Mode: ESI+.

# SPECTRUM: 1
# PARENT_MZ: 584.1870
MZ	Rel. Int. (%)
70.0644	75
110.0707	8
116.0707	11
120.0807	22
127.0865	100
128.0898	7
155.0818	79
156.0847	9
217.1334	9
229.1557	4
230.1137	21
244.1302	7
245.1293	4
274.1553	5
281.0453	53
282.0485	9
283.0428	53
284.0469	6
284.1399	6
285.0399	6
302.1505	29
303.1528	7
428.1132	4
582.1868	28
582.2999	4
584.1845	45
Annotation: Small ions: 155.0818 C7H11N2O2+, 127.0865 C6H11N2O+, 120.0807 C8H10N+, 116.0707 C5H10NO2+, 110.0707 C5H8N3+. No confident formula. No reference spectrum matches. Elutes at 354 s.

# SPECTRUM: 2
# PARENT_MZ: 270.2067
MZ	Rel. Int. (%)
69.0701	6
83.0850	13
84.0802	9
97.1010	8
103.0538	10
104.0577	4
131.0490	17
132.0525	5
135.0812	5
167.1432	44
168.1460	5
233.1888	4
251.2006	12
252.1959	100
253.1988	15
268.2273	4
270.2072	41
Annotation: C15H28NO3+; most likely C15H27NO3 as [M+H]+. No structure assigned. Elutes at 549 s.
Annotated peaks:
  69.0701 = C5H9+
  83.0850 = C6H11+
  84.0802 = C5H10N+
  97.1010 = C7H13+
  103.0538 = C8H7+
  131.0490 = C9H7O+
  135.0812 = C9H11O+
  167.1432 = C11H19O+
  252.1959 = C15H26NO2+ (loss of H2O)
  270.2072 = precursor

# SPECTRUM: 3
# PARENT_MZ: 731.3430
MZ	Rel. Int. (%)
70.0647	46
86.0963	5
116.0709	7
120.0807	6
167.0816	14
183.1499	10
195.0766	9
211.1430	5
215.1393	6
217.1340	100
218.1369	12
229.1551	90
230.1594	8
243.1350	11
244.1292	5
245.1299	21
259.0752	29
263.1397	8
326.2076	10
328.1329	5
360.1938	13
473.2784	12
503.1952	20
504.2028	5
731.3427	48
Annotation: Small ions: 167.0816 C8H11N2O2+, 120.0807 C8H10N+, 116.0709 C5H10NO2+, 70.0647 C4H8N+. No confident formula. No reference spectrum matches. Elutes at 388 s.

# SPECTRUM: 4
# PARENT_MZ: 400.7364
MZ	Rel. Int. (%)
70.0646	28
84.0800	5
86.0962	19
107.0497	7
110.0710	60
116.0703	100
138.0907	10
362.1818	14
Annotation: Small ions: 116.0703 C5H10NO2+, 110.0710 C5H8N3+, 107.0497 C7H7O+, 86.0962 C5H12N+, 70.0646 C4H8N+. No confident formula. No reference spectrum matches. Elutes at 406 s.

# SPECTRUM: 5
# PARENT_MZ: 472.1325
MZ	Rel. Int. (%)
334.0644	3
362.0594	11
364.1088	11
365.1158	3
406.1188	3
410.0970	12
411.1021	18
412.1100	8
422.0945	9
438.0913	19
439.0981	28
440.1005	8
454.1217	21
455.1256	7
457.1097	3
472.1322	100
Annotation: Neutral losses: H2O to 454.1217, C2H4O2 to 412.1100. Ranked ion formulas (unconfirmed): C26H22N3O4S+, score 0.70. The first would be C26H21N3O4S as [M+H]+. Under C26H22N3O4S+: peaks explained: 454.1217 C26H20N3O3S+, 438.0913 C25H16N3O3S+, 422.0945 C25H16N3O2S+, 412.1100 C24H18N3O2S+, 406.1188 C25H16N3O3+, 364.1088 C23H14N3O2+, 362.0594 C19H12N3O3S+, 334.0644 C18H12N3O2S+. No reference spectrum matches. Elutes at 549 s.

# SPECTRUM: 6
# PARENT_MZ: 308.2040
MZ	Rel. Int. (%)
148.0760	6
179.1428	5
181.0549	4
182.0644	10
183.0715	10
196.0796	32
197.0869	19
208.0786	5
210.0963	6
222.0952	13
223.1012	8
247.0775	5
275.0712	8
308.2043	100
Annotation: Ranked ion formulas (unconfirmed): C18H30NOS+, score 0.63. The first would be C18H29NOS as [M+H]+. Under C18H30NOS+: main product ions: 222.0952 C12H16NOS+, 208.0786 C11H14NOS+, 196.0796 C10H14NOS+, 182.0644 C9H12NOS+, 179.1428 C12H19O+, 148.0760 C9H10NO+. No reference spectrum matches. Elutes at 597 s.

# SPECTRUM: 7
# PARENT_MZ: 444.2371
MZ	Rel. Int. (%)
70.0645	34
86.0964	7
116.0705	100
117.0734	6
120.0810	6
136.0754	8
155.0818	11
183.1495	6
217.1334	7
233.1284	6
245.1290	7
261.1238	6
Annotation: Small ions: 155.0818 C7H11N2O2+, 136.0754 C8H10NO+, 120.0810 C8H10N+, 116.0705 C5H10NO2+, 86.0964 C5H12N+, 70.0645 C4H8N+. No confident formula. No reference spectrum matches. Elutes at 382 s.

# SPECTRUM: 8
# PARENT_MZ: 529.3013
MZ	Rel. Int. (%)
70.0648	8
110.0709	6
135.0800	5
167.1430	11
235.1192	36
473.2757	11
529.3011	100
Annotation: Small ions: 167.1430 C11H19O+, 135.0800 C9H11O+, 110.0709 C5H8N3+, 70.0648 C4H8N+. No confident formula. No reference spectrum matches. Elutes at 512 s.

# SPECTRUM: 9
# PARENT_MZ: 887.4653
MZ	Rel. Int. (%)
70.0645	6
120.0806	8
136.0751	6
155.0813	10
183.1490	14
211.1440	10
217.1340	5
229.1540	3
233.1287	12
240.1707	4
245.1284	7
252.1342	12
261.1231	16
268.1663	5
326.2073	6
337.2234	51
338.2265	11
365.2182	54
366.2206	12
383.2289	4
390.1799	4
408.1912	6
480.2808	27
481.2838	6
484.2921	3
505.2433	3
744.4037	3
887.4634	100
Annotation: C46H63N8O10+; most likely C46H62N8O10 as [M+H]+. No structure assigned. Class: Carboxylic acids and derivatives. Elutes at 385 s.
Annotated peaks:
  70.0645 = C4H8N+
  120.0806 = C8H10N+
  136.0751 = C8H10NO+
  155.0813 = C7H11N2O2+
  183.1490 = C10H19N2O+
  211.1440 = C11H19N2O2+
  217.1340 = C13H17N2O+
  229.1540 = C11H21N2O3+
  233.1287 = C13H17N2O2+
  240.1707 = C12H22N3O2+
  245.1284 = C14H17N2O2+
  252.1342 = C12H18N3O3+
  261.1231 = C14H17N2O3+
  268.1663 = C13H22N3O3+
  326.2073 = C16H28N3O4+
  337.2234 = C17H29N4O3+
  408.1912 = C23H26N3O4+
  887.4634 = precursor
Structure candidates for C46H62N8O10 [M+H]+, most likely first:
  30% CCC(C)C(NC(=O)C1CCCN1C(=O)CNC(=O)C1CCCN1C(=O)C(Cc1ccccc1)NC(=O)C1CCCN1C(=O)C(N)Cc1ccc(O)cc1)C(=O)N1CCCC1C(=O)O
  3% CC(C)CC(NC(=O)C1CCCN1C(=O)CNC(=O)C1CCCN1C(=O)C(Cc1ccccc1)NC(=O)C1CCCN1C(=O)C(N)Cc1ccc(O)cc1)C(=O)N1CCCC1C(=O)O (in silico)
  67% none of these

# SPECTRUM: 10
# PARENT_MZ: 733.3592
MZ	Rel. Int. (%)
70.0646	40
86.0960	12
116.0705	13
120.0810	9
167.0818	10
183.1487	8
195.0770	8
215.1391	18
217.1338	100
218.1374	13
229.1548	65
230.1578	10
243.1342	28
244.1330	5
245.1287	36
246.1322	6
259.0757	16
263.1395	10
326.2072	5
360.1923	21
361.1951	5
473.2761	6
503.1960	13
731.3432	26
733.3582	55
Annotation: C35H53N6O9S+; most likely C35H52N6O9S as [M+H]+. No structure assigned. Class: Polypeptides. Elutes at 381 s.
Annotated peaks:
  70.0646 = C4H8N+
  86.0960 = C5H12N+
  116.0705 = C5H10NO2+
  120.0810 = C8H10N+
  167.0818 = C8H11N2O2+
  183.1487 = C10H19N2O+
  195.0770 = C9H11N2O3+
  215.1391 = C10H19N2O3+
  217.1338 = C13H17N2O+
  229.1548 = C11H21N2O3+
  243.1342 = C11H19N2O4+
  244.1330 = C15H18NO2+
  245.1287 = C14H17N2O2+
  263.1395 = C14H19N2O3+
  326.2072 = C16H28N3O4+
  503.1960 = C24H31N4O6S+
  733.3582 = precursor

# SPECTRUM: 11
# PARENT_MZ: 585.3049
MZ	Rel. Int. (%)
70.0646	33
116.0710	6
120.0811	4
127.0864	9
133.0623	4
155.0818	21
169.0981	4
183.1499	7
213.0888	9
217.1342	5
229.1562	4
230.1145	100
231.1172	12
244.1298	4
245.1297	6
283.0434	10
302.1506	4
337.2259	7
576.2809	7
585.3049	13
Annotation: Small ions: 155.0818 C7H11N2O2+, 127.0864 C6H11N2O+, 116.0710 C5H10NO2+, 70.0646 C4H8N+. No confident formula. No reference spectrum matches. Elutes at 360 s.

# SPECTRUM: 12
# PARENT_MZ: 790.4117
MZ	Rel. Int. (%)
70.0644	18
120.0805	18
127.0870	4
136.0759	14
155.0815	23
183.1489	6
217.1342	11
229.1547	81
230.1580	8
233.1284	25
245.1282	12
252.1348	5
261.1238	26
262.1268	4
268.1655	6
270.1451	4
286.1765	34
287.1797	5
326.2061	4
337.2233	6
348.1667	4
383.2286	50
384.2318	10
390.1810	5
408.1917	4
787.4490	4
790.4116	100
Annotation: Likely CCC(C)C(NC(=O)C1CCCN1C(=O)CNC(=O)C1CCCN1C(=O)C(Cc1ccccc1)NC(=O)C1CCCN1C(=O)C(N)Cc1ccc(O)cc1)C(=O)O or a close isomer (C41H55N7O9, [M+H]+). Elutes at 383 s.
Annotated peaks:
  70.0644 = C4H8N+
  120.0805 = C8H10N+
  127.0870 = C6H11N2O+
  136.0759 = C8H10NO+
  155.0815 = C7H11N2O2+
  183.1489 = C10H19N2O+
  217.1342 = C13H17N2O+
  229.1547 = C11H21N2O3+
  233.1284 = C13H17N2O2+
  245.1282 = C14H17N2O2+
  252.1348 = C12H18N3O3+
  261.1238 = C14H17N2O3+
  268.1655 = C13H22N3O3+
  270.1451 = C12H20N3O4+
  348.1667 = C16H22N5O4+
  390.1810 = C23H24N3O3+
  790.4116 = precursor
Structure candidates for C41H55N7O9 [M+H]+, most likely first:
  73% CCC(C)C(NC(=O)C1CCCN1C(=O)CNC(=O)C1CCCN1C(=O)C(Cc1ccccc1)NC(=O)C1CCCN1C(=O)C(N)Cc1ccc(O)cc1)C(=O)O
  27% none of these

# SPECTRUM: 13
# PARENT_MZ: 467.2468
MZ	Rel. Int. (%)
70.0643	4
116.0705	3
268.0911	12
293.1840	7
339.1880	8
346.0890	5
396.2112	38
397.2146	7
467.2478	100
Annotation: C20H36N4NaO7+; most likely C20H36N4O7 as [M+Na]+. No structure assigned. Elutes at 424 s.
Annotated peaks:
  70.0643 = C4H8N+
  116.0705 = C5H10NO2+
  268.0911 = C9H15N3NaO5+
  293.1840 = C14H26N2NaO3+
  396.2112 = C17H31N3NaO6+ (loss of C3H5NO)
  467.2478 = precursor

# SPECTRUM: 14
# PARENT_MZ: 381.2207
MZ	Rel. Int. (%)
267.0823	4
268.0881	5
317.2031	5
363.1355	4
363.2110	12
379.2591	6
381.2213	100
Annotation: Ion formula probably C20H33N2O3S+. Elutes at 539 s.
Annotated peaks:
  268.0881 = C12H16N2O3S+•
  363.2110 = C20H31N2O2S+ (loss of H2O)
  381.2213 = precursor

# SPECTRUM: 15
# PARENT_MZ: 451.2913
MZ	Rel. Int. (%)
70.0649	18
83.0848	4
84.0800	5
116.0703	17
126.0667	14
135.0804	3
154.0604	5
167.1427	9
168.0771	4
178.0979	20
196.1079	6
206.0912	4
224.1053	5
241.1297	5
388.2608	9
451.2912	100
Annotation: Ion formula probably C23H39N4O5+. Elutes at 469 s.
Annotated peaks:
  70.0649 = C4H8N+
  83.0848 = C6H11+
  84.0800 = C5H10N+
  116.0703 = C5H10NO2+
  126.0667 = C5H8N3O+
  135.0804 = C9H11O+
  154.0604 = C6H8N3O2+
  167.1427 = C11H19O+
  168.0771 = C7H10N3O2+
  178.0979 = C9H12N3O+
  196.1079 = C9H14N3O2+
  224.1053 = C13H12N4+•
  241.1297 = C10H17N4O3+
  388.2608 = C22H34N3O3+ (loss of CH5NO2)
  451.2912 = precursor

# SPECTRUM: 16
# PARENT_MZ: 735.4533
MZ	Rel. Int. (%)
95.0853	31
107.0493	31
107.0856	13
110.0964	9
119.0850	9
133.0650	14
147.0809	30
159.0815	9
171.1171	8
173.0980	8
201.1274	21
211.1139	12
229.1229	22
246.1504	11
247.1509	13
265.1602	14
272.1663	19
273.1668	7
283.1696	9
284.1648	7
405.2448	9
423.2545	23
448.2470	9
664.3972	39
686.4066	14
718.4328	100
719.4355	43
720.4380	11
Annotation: Small ions: 171.1171 C13H15+, 119.0850 C9H11+, 110.0964 C7H12N+, 107.0856 C8H11+, 107.0493 C7H7O+, 95.0853 C7H11+. No confident formula. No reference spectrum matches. Elutes at 580 s.

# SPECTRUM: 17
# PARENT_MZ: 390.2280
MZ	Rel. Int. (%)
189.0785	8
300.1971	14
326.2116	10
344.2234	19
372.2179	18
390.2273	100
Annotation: Composition C22H32NO5+; not identified further. Elutes at 527 s.
Annotated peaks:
  189.0785 = C11H11NO2+•
  326.2116 = C21H28NO2+ (loss of CH2O2 + H2O)
  372.2179 = C22H30NO4+ (loss of H2O)
  390.2273 = precursor

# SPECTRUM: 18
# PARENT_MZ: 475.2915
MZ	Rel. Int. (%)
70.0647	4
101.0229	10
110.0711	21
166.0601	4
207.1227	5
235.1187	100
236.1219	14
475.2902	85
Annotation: Small ions: 110.0711 C5H8N3+, 101.0229 C4H5O3+. No confident formula. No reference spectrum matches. Elutes at 423 s.

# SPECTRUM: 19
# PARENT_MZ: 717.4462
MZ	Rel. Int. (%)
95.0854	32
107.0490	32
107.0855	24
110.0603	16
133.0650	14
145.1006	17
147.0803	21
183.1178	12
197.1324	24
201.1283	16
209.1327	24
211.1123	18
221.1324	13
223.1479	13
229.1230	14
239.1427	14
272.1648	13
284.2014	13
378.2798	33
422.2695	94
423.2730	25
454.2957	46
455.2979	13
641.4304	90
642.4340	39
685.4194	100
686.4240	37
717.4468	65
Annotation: Neutral losses: CH4O to 685.4194. Small ions: 145.1006 C11H13+, 110.0603 C6H8NO+, 107.0855 C8H11+, 107.0490 C7H7O+, 95.0854 C7H11+. No confident formula. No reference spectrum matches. Elutes at 475 s.

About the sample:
Species: Burkholderia thailandensis
Acquired on: impact II
Study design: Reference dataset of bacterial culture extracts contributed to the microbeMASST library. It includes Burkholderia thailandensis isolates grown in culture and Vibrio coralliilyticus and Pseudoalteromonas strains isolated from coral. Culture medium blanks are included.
Material: bacterial culture extract
Tags: microbeMAAST, Burkholderia, Virbrio
Repository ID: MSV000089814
